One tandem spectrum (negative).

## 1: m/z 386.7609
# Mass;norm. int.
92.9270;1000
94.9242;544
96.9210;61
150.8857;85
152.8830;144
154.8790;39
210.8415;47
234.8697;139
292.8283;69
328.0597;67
Reads as inorganic or metal-containing ion.

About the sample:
Species named by the depositors: Rattus norvegicus
Acquired on: Thermo Q Exactive HF-X Orbitrap
Preparation in this study: Cells washed with PBS, quenched in methanol, extracted with methanol:water 4:1 by freeze-thaw, reconstituted in methanol:water 7:3. HSS T3 reversed-phase UPLC, Q Exactive HF-X, positive and negative ESI, full scan m/z 75-1000 with data-dependent MS2.
Method: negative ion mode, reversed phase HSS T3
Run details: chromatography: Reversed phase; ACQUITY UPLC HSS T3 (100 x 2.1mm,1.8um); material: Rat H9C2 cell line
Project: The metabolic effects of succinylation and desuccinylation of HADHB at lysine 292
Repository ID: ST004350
